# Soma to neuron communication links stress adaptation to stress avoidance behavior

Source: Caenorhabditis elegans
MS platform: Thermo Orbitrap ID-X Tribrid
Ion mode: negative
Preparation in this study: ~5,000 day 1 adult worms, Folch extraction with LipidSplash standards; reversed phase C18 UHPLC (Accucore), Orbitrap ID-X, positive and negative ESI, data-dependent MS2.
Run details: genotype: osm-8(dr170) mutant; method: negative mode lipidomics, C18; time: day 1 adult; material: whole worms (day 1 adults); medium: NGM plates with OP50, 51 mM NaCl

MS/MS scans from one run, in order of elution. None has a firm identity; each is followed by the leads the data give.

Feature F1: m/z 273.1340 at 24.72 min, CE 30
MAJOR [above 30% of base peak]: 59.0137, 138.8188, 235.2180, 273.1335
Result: Best ion formula, uncertain: C13H21O6-.

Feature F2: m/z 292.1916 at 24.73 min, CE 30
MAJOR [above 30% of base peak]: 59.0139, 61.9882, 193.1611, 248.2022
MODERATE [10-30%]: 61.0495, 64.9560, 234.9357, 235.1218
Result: Best ion formula, uncertain: C17H26NO3-. This ion alone may not settle the call. The spectrum may be mixed.
Peak assignments: 248.2022 C16H26NO- (loss of CO2); 235.1218 C13H17NO3-•; 59.0139 C2H3O2-

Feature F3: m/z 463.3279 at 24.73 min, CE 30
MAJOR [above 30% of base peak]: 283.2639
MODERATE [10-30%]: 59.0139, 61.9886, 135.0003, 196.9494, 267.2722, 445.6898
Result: Best ion formula, uncertain: C24H47O8-. This ion alone may not settle the call. The spectrum may be mixed.
Peak assignments: 283.2639 C18H35O2-; 59.0139 C2H3O2-

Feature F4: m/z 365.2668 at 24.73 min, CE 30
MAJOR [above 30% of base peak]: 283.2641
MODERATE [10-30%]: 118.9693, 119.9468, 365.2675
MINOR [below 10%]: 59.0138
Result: Best ion formula, uncertain: C20H38NaO4-. This ion alone may not settle the call.
Peak assignments: 365.2675 precursor; 283.2641 C18H35O2- (loss of C2H3NaO2); 59.0138 C2H3O2-

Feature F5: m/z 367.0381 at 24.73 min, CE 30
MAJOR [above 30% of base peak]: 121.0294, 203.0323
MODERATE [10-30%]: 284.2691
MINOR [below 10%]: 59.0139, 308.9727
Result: Tentative formulas, best first: C10H15N4O7S2- (84% of fragment height).

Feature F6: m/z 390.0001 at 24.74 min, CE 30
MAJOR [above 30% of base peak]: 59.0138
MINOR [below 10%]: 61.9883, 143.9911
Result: Likely salt cluster ion: C8H12NO11Na4-. The spectrum may be mixed.

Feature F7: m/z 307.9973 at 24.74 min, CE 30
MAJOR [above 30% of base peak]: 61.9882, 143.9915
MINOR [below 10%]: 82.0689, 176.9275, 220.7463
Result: Likely salt cluster ion: C6H9NO9Na3-.

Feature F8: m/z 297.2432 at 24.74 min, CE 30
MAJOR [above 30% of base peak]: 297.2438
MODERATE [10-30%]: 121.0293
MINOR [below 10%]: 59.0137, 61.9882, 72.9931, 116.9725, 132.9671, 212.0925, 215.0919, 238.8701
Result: The ion is C18H33O3-. The spectrum may be mixed.
